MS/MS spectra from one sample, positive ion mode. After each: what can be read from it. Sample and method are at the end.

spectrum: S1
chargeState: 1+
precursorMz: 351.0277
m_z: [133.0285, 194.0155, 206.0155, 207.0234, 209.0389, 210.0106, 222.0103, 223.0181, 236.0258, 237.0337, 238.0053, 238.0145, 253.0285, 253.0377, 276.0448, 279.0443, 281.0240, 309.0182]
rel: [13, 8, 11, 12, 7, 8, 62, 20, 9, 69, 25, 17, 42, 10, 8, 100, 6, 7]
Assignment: Tentative formulas, best first: C14H11N2O7S+ (score 0.83, explains 94%). If C14H11N2O7S+: peaks explained: 309.0182 C12H9N2O6S+, 281.0240 C11H9N2O5S+, 279.0443 C12H11N2O4S+, 253.0285 C10H9N2O4S+, 237.0337 C10H9N2O3S+, 223.0181 C9H7N2O3S+, 207.0234 C9H7N2O2S+, 133.0285 C8H5O2+. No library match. Elutes at 8.3 min.

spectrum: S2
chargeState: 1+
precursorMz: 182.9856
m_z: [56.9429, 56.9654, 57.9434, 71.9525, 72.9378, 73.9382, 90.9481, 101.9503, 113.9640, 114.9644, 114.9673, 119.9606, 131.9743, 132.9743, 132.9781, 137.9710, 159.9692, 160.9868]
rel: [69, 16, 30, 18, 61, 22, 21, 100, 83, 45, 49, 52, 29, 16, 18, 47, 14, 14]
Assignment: Reads as inorganic or metal-containing ion. Elutes at 6.3 min.

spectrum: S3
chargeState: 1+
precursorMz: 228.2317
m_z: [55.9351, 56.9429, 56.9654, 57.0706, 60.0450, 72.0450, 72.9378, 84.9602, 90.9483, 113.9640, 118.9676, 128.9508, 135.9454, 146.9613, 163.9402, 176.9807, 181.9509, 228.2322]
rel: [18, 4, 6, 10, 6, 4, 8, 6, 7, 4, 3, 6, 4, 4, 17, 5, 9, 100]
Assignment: Reads as inorganic or metal-containing ion. Elutes at 6.4 min.

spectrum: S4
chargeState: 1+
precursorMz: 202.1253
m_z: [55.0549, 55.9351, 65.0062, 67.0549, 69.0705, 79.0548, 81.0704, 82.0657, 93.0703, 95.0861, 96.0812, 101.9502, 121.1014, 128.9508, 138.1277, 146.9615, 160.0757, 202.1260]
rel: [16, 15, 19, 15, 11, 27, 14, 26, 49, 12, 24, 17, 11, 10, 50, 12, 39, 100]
ann: ["C4H7+", null, "CH5OS+", "C5H7+", "C5H9+", "C6H7+", "C6H9+", "C5H8N+", "C7H9+", "C7H11+", "C6H10N+", null, "C9H13+", null, "C9H16N+", null, null, "C10H20NOS+ (precursor)"]
Assignment: [M+H]+ of C10H19NOS; best candidate, uncertain: 9-methanesulfinylnonanenitrile, C[S+]([O-])CCCCCCCCC#N. Elutes at 7.8 min.
Structure candidates for C10H19NOS [M+H]+, most likely first: 65% 9-methanesulfinylnonanenitrile, C[S+]([O-])CCCCCCCCC#N; 35% other

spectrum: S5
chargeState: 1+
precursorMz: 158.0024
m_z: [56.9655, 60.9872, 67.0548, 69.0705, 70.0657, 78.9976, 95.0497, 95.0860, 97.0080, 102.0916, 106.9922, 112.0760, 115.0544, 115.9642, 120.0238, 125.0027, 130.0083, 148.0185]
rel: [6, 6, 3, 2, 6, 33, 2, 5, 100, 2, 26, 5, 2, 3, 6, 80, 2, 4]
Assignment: Formula: undetermined. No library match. Elutes at 8.7 min.

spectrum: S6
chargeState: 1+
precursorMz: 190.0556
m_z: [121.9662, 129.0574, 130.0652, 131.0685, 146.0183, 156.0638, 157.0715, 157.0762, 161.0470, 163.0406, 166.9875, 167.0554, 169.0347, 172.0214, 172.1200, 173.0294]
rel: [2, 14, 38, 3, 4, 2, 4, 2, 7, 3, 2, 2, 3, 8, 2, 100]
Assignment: Losses from the precursor: NH3 to 173.0294. By mass alone: 130.0652 C9H8N+. Formula: undetermined. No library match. Elutes at 7.6 min.

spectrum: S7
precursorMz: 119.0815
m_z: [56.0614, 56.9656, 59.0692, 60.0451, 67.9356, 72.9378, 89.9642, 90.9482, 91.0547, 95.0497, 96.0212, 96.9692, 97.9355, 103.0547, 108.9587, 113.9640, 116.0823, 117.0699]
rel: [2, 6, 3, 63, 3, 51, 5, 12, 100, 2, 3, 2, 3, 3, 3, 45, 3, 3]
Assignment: Ion formula probably C4H11N2O2+. Much of the strong signal is not assigned to this ion. Elutes at 6.9 min.

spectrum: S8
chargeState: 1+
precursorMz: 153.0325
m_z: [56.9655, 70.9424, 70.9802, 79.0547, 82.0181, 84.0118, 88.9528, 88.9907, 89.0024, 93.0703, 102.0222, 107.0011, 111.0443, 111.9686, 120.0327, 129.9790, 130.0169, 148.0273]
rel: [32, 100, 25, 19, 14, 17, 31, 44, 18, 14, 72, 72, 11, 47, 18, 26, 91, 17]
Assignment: By mass alone: 79.0547 C6H7+. Formula: undetermined. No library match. Elutes at 6.8 min.

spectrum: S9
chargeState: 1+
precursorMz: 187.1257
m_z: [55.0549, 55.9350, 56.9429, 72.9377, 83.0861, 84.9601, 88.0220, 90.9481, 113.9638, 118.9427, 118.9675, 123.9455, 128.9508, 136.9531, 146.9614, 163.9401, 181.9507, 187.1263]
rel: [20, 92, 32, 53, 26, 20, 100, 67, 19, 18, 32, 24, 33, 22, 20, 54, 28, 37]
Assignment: Ion formula probably C9H19N2S+. This spectrum alone may not be enough to confirm it. Much of the strong signal is not assigned to this ion. Elutes at 6.8 min.

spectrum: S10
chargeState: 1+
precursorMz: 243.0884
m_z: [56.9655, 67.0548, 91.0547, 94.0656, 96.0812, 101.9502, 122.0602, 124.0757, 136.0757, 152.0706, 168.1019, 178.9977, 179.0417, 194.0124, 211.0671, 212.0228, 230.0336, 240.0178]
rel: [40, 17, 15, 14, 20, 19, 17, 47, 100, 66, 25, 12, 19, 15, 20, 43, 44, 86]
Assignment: By mass alone: 122.0602 C7H8NO+, 96.0812 C6H10N+, 94.0656 C6H8N+, 91.0547 C7H7+, 67.0548 C5H7+. Formula: undetermined. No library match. Elutes at 8.8 min.

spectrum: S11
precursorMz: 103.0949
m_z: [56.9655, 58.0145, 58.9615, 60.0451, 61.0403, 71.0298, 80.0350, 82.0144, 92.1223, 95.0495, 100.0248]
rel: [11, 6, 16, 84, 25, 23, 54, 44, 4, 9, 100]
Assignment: Formula: undetermined. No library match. Elutes at 6.4 min.

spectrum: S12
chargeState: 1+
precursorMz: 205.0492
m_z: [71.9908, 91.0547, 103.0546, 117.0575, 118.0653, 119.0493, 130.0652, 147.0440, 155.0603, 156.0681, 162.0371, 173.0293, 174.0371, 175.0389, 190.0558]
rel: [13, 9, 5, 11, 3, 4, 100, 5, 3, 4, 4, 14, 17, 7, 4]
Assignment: Ion formula probably C11H9O4+. This spectrum alone may not be enough to confirm it. Much of the strong signal is not assigned to this ion. Elutes at 7.5 min.

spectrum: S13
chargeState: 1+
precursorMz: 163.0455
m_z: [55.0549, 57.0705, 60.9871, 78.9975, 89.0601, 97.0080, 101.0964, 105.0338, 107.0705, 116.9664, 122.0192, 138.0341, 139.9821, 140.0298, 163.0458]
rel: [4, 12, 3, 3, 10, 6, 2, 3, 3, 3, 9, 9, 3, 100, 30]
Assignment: Formula: undetermined. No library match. Elutes at 6.7 min.

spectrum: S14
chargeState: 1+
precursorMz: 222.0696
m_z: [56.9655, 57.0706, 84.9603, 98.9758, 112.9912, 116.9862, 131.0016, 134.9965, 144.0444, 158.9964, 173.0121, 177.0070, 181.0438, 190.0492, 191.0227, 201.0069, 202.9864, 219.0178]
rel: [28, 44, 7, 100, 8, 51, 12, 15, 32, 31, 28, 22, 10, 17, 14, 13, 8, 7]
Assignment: Probably not a sample metabolite as such: calcium adduct ion, CaC6H18N2O2S+. Elutes at 8.1 min.

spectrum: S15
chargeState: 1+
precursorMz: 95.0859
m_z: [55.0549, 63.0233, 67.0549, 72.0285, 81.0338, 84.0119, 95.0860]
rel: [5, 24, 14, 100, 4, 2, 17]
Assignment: Losses from the precursor: C2H4 to 67.0549. By mass alone: 67.0549 C5H7+. Formula: undetermined. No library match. Elutes at 7.7 min.

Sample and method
Organism or sample type: Arabidopsis thaliana
Mass spectrometer: Q Exactive
Material: leaves
Treatment: wounding
Time: 3 h after wounding
Method: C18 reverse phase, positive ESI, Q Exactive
Extract: methanol-water (1:1)
Setting: ambient light
Genotype: wild type (Col)
Title: Athaliana WT mutant 0-6h positive mode
